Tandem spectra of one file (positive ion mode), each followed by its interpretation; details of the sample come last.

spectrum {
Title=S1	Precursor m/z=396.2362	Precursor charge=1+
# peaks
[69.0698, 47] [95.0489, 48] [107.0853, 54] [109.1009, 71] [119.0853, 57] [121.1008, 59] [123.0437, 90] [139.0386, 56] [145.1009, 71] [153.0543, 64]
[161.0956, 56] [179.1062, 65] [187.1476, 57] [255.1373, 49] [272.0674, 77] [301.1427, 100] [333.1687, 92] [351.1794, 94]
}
Neutral losses: C2H7N to 351.1794. Fragments with one fitting formula: 153.0543 C8H9O3+, 145.1009 C11H13+, 139.0386 C7H7O3+, 123.0437 C7H7O2+, 121.1008 C9H13+, 119.0853 C9H11+, 109.1009 C8H13+, 107.0853 C8H11+, 95.0489 C6H7O+, 69.0698 C5H9+. Tentative formulas, best first: C21H34NO6+ (score 0.43, explains 90%). tR 228 s.

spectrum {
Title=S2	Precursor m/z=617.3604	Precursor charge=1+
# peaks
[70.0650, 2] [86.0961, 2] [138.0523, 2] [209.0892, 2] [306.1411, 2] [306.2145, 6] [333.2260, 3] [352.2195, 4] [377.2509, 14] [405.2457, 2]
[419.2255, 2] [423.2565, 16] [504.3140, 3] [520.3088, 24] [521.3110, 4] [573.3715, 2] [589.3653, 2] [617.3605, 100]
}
Fragments with one fitting formula: 86.0961 C5H12N+, 70.0650 C4H8N+. tR 191 s.

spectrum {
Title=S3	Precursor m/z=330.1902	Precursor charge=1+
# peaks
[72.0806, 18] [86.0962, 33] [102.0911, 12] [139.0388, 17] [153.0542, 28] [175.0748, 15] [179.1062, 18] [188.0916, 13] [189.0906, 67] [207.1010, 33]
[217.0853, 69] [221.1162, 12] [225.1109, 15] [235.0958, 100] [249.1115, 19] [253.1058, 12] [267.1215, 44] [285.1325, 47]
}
Neutral losses: C2H7N to 285.1325. Fragments with one fitting formula: 153.0542 C8H9O3+, 139.0388 C7H7O3+, 102.0911 C5H12NO+, 86.0962 C5H12N+, 72.0806 C4H10N+. tR 188 s.

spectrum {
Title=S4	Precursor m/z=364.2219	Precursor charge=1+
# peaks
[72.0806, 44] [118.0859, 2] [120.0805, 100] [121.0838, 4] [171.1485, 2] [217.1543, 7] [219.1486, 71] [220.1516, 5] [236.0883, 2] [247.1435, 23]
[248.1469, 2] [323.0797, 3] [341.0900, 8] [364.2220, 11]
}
[M+H]+ of C19H29N3O4; a weak lead is Val-Phe-Val, CC(C)C(N)C(=O)NC(Cc1ccccc1)C(=O)NC(C(=O)O)C(C)C or something close to it. tR 190 s.
Assigned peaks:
  72.0806 C4H10N+
  120.0805 C8H10N+
  217.1543 C10H21N2O3+
  219.1486 C13H19N2O+
  247.1435 C14H19N2O2+
  364.2220 C19H30N3O4+ precursor
Structure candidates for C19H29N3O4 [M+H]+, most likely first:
  30% Phe-Val-Val, CC(C)C(NC(=O)C(NC(=O)C(N)Cc1ccccc1)C(C)C)C(=O)O
  5% Val-Phe-Val, CC(C)C(N)C(=O)NC(Cc1ccccc1)C(=O)NC(C(=O)O)C(C)C
  65% not listed

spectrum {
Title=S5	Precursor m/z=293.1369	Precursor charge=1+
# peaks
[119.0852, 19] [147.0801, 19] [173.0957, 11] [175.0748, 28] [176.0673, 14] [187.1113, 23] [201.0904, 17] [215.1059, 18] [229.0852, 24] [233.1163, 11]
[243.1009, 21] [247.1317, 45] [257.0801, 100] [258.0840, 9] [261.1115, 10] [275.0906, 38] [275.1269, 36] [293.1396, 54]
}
Neutral losses: H2O to 275.1269, CH2O2 to 247.1317, C2H4O2 to 233.1163, C6H10O4 to 147.0801. Fragments with one fitting formula: 119.0852 C9H11+. tR 202 s.

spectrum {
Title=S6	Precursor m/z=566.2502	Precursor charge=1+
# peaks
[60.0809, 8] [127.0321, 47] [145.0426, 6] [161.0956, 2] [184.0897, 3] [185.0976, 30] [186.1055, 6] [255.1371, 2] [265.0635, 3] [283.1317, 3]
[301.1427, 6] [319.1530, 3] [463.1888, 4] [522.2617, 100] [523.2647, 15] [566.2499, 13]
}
Neutral losses: CO2 to 522.2617. Fragments with one fitting formula: 60.0809 C3H10N+. tR 211 s.

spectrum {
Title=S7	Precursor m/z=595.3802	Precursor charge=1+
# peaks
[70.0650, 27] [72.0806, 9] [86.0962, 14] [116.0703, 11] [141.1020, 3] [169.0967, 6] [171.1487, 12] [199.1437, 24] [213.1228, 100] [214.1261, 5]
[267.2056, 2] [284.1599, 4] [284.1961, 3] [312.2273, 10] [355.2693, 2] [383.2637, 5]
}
Tentative formulas, best first: C29H51N6O7+ (score 0.55, explains 94%). Top candidate: [M+H]+ of C29H50N6O7. Under C29H51N6O7+: fragment formulas: 383.2637 C19H35N4O4+, 312.2273 C16H30N3O3+, 284.1599 C13H22N3O4+, 213.1228 C10H17N2O3+, 199.1437 C10H19N2O2+, 171.1487 C9H19N2O+, 169.0967 C8H13N2O2+, 116.0703 C5H10NO2+, 86.0962 C5H12N+, 72.0806 C4H10N+, 70.0650 C4H8N+. tR 192 s.

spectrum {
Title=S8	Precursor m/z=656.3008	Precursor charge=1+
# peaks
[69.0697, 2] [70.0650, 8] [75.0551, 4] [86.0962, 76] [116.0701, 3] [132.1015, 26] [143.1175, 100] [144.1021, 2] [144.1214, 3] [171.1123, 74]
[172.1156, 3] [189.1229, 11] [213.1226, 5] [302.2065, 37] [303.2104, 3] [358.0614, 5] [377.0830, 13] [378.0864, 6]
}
Fragments with one fitting formula: 171.1123 C8H15N2O2+, 143.1175 C7H15N2O+, 132.1015 C6H14NO2+, 86.0962 C5H12N+, 70.0650 C4H8N+. Tentative formulas, best first: C31H50N3O8S2+ (score 0.18, explains 93%). tR 178 s.

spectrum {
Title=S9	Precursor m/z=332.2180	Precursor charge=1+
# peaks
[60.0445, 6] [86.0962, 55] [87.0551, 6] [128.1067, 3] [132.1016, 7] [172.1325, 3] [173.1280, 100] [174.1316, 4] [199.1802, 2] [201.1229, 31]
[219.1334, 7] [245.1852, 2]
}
[M+H]+ of C15H29N3O5; a weak lead is Ser-Ile-Leu, CCC(C)C(NC(=O)C(N)CO)C(=O)NC(CC(C)C)C(=O)O or something close to it. Class: Carboxylic acids and derivatives. tR 181 s.
Assigned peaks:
  60.0445 C2H6NO+
  86.0962 C5H12N+
  87.0551 C3H7N2O+
  132.1016 C6H14NO2+
  173.1280 C8H17N2O2+
  201.1229 C9H17N2O3+
  219.1334 C9H19N2O4+
Structure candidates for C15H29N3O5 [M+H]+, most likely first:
  16% Ser-Ile-Ile, CCC(C)C(NC(=O)C(NC(=O)C(N)CO)C(C)CC)C(=O)O
  10% Ser-Ile-Leu, CCC(C)C(NC(=O)C(N)CO)C(=O)NC(CC(C)C)C(=O)O
  4% Ser-Leu-Leu, CC(C)CC(NC(=O)C(CC(C)C)NC(=O)C(N)CO)C(=O)O
  4% Ser-Leu-Ile, CCC(C)C(NC(=O)C(CC(C)C)NC(=O)C(N)CO)C(=O)O
  66% not listed

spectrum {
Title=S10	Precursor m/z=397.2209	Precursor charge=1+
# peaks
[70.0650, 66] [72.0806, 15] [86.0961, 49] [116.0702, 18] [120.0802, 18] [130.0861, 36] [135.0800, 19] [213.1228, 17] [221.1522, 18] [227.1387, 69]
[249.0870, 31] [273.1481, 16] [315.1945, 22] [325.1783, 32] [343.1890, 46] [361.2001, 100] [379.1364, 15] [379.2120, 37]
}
Neutral losses: 2 H2O to 361.2001, 3 H2O to 343.1890. Fragments with one fitting formula: 135.0800 C9H11O+, 130.0861 C6H12NO2+, 120.0802 C8H10N+, 116.0702 C5H10NO2+, 86.0961 C5H12N+, 72.0806 C4H10N+, 70.0650 C4H8N+. tR 175 s.

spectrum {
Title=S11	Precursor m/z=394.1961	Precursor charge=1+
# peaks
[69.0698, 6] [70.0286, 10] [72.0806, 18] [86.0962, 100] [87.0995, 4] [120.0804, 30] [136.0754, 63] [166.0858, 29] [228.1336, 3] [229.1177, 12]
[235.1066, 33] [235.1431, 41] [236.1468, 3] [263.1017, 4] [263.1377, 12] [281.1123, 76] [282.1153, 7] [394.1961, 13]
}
Tentative composition C19H28N3O6+. This spectrum alone may not be enough to confirm it. tR 183 s.
Assigned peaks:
  69.0698 C5H9+
  70.0286 C3H4NO+
  72.0806 C4H10N+
  86.0962 C5H12N+
  120.0804 C8H10N+
  136.0754 C8H10NO+
  166.0858 C9H12NO2+
  229.1177 C10H17N2O4+
  235.1066 C12H15N2O3+
  235.1431 C13H19N2O2+
  263.1017 C13H15N2O4+
  263.1377 C14H19N2O3+
  281.1123 C13H17N2O5+
  394.1961 C19H28N3O6+ precursor

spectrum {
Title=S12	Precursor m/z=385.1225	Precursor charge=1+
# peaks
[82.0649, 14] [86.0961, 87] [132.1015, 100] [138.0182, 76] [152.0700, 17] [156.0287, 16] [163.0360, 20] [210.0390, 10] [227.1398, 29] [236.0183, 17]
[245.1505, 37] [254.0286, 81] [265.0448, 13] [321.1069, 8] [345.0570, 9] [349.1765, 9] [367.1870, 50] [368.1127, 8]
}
Fragments with one fitting formula: 156.0287 C6H6NO4+, 152.0700 C8H10NO2+, 132.1015 C6H14NO2+, 86.0961 C5H12N+, 82.0649 C5H8N+. Tentative formulas, best first: C16H21N2O9+ (score 0.12, explains 68%). tR 224 s.

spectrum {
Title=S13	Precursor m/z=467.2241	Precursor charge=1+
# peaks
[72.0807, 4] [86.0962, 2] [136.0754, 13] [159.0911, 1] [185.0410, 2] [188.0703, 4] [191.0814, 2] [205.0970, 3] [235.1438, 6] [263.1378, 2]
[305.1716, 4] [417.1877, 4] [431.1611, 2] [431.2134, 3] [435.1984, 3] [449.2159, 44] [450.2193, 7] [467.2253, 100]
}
Ion formula C22H36NaO9+; adduct and structure open. This scan alone may not settle the call. tR 202 s.

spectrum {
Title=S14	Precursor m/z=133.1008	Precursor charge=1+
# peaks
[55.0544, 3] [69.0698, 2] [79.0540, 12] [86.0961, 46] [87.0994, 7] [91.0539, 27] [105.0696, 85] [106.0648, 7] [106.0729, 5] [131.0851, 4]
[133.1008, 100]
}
Neutral losses: C2H4 to 105.0696, C3H6 to 91.0539. Fragments with one fitting formula: 105.0696 C8H9+, 91.0539 C7H7+, 79.0540 C6H7+. tR 220 s.

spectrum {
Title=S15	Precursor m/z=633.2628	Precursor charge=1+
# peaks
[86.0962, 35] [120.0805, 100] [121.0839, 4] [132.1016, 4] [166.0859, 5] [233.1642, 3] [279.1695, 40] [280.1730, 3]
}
Fragments with one fitting formula: 120.0805 C8H10N+, 86.0962 C5H12N+. tR 178 s.

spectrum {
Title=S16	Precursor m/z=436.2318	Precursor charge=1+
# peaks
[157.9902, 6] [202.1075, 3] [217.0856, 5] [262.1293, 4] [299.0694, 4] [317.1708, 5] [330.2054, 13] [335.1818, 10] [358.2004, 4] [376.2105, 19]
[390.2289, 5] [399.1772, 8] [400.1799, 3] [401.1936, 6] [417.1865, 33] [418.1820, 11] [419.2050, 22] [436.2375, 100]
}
Neutral losses: NH3 to 419.2050, C2H4O2 to 376.2105. tR 217 s.

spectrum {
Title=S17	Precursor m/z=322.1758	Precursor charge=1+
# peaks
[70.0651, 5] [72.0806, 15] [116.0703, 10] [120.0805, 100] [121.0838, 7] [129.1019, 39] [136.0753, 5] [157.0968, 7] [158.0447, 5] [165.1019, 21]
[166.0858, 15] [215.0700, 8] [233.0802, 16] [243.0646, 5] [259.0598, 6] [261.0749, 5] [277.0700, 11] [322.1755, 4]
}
Fragments with one fitting formula: 165.1019 C9H13N2O+, 157.0968 C7H13N2O2+, 136.0753 C8H10NO+, 129.1019 C6H13N2O+, 120.0805 C8H10N+, 116.0703 C5H10NO2+, 72.0806 C4H10N+, 70.0651 C4H8N+. Tentative formulas, best first: C16H24N3O4+ (score 0.09, explains 85%). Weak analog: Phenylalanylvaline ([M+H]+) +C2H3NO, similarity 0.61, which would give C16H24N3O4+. tR 171 s.

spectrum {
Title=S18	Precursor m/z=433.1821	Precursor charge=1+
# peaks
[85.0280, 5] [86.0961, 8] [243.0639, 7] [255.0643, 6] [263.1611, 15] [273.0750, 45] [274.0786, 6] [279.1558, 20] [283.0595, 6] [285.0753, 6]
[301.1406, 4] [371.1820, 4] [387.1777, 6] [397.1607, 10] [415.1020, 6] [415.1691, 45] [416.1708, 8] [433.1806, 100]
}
Neutral losses: 2 H2O to 397.1607, CH2O2 to 387.1777. Fragments with one fitting formula: 86.0961 C5H12N+, 85.0280 C4H5O2+. tR 227 s.

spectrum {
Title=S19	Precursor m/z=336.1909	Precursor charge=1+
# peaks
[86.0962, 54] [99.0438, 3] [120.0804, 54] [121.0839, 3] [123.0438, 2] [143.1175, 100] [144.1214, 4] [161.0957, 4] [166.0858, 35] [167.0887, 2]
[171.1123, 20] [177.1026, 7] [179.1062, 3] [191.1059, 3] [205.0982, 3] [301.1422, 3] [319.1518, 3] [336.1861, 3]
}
[M+H]+ of C17H25N3O4; a weak lead is Gly-Leu-Phe, CC(C)CC(NC(=O)CN)C(=O)NC(Cc1ccccc1)C(=O)O or something close to it. tR 199 s.
Assigned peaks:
  86.0962 C5H12N+
  120.0804 C8H10N+
  143.1175 C7H15N2O+
  166.0858 C9H12NO2+
  171.1123 C8H15N2O2+
  177.1026 C10H13N2O+
Structure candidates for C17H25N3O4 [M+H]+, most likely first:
  29% Gly-Leu-Phe, CC(C)CC(NC(=O)CN)C(=O)NC(Cc1ccccc1)C(=O)O
  5% Gly-Phe-Leu, CC(C)CC(NC(=O)C(Cc1ccccc1)NC(=O)CN)C(=O)O
  5% Gly-Phe-Ile, CCC(C)C(NC(=O)C(Cc1ccccc1)NC(=O)CN)C(=O)O
  5% Gly-Ile-Phe, CCC(C)C(NC(=O)CN)C(=O)NC(Cc1ccccc1)C(=O)O
  56% not listed

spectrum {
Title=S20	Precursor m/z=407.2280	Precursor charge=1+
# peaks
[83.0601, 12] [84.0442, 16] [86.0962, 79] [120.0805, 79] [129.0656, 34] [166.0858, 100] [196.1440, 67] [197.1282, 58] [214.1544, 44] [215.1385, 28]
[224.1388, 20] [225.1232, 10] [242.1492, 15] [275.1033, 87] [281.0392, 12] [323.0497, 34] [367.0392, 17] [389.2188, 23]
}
[M+H]+ of C20H30N4O5; a weak lead is Gln-Leu-Phe, CC(C)CC(NC(=O)C(N)CCC(N)=O)C(=O)NC(Cc1ccccc1)C(=O)O or something close to it. Class: Polypeptides. tR 185 s.
Assigned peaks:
  83.0601 C4H7N2+
  84.0442 C4H6NO+
  86.0962 C5H12N+
  120.0805 C8H10N+
  129.0656 C5H9N2O2+
  166.0858 C9H12NO2+
  196.1440 C10H18N3O+
  197.1282 C10H17N2O2+
  214.1544 C10H20N3O2+
  215.1385 C10H19N2O3+
  224.1388 C11H18N3O2+
  225.1232 C11H17N2O3+
  242.1492 C11H20N3O3+
Structure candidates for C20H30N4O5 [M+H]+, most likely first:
  23% Gln-Leu-Phe, CC(C)CC(NC(=O)C(N)CCC(N)=O)C(=O)NC(Cc1ccccc1)C(=O)O
  11% Gln-Ile-Phe, CCC(C)C(NC(=O)C(N)CCC(N)=O)C(=O)NC(Cc1ccccc1)C(=O)O
  66% not listed

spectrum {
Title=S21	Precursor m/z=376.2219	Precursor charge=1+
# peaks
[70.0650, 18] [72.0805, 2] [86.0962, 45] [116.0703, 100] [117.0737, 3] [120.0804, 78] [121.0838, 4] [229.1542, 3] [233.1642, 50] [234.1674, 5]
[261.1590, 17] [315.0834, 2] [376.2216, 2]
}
[M+H]+ of C20H29N3O4; a weak lead is Leu-Phe-Pro, CC(C)CC(N)C(=O)NC(Cc1ccccc1)C(=O)N1CCCC1C(=O)O or something close to it. Class: Carboxylic acids and derivatives. tR 186 s.
Assigned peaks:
  70.0650 C4H8N+
  86.0962 C5H12N+
  116.0703 C5H10NO2+
  120.0804 C8H10N+
  233.1642 C14H21N2O+
  261.1590 C15H21N2O2+
  376.2216 C20H30N3O4+ precursor
Structure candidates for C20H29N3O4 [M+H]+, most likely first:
  25% Leu-Phe-Pro, CC(C)CC(N)C(=O)NC(Cc1ccccc1)C(=O)N1CCCC1C(=O)O
  9% Ile-Phe-Pro, CCC(C)C(N)C(=O)NC(Cc1ccccc1)C(=O)N1CCCC1C(=O)O
  4% Phe-Leu-Pro, CC(C)CC(NC(=O)C(N)Cc1ccccc1)C(=O)N1CCCC1C(=O)O
  4% Phe-Ile-Pro, CCC(C)C(NC(=O)C(N)Cc1ccccc1)C(=O)N1CCCC1C(=O)O
  58% not listed

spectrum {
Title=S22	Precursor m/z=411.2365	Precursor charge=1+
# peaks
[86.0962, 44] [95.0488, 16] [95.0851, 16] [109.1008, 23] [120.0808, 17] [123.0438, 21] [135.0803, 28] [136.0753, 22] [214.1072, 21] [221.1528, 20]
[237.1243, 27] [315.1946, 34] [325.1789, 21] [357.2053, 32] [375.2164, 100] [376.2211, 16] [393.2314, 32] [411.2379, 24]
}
Neutral losses: 2 H2O to 375.2164, 3 H2O to 357.2053. Fragments with one fitting formula: 136.0753 C8H10NO+, 135.0803 C9H11O+, 123.0438 C7H7O2+, 120.0808 C8H10N+, 109.1008 C8H13+, 95.0851 C7H11+, 95.0488 C6H7O+, 86.0962 C5H12N+. tR 197 s.

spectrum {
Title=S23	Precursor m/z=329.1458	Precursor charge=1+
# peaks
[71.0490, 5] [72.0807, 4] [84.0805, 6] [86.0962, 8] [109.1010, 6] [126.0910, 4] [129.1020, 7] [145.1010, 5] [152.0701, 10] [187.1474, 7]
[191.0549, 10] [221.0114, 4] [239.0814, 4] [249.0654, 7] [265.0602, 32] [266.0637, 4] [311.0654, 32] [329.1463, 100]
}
Ion formula C16H22N2NaO4+; adduct and structure open. Another ion of the same compound would help confirm this. tR 196 s.

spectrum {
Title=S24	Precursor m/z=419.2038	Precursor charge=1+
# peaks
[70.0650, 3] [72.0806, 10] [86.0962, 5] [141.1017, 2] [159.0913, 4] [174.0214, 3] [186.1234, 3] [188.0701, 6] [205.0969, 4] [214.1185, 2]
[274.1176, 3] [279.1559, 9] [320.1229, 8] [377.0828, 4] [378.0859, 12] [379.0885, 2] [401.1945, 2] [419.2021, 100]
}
Neutral losses: H2O to 401.1945. Fragments with one fitting formula: 159.0913 C10H11N2+, 141.1017 C7H13N2O+, 86.0962 C5H12N+, 72.0806 C4H10N+, 70.0650 C4H8N+. tR 174 s.

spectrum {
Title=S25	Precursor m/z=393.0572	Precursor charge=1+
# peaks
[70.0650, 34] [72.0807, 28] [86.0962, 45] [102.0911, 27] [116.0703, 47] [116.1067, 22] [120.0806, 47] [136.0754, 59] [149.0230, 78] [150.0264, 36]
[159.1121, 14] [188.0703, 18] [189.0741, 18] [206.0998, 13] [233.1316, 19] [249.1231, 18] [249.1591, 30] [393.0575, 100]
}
Fragments with one fitting formula: 159.1121 C7H15N2O2+, 136.0754 C8H10NO+, 120.0806 C8H10N+, 116.1067 C6H14NO+, 116.0703 C5H10NO2+, 102.0911 C5H12NO+, 86.0962 C5H12N+, 72.0807 C4H10N+, 70.0650 C4H8N+. tR 177 s.

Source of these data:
Organism: Alternaria
Acquired on: Q Exactive
Method: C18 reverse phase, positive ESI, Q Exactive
Time: 3 weeks
Material: fungal culture extract
Extract: ethyl acetate
Dataset: Chemical and Genetic Fungal Diversity
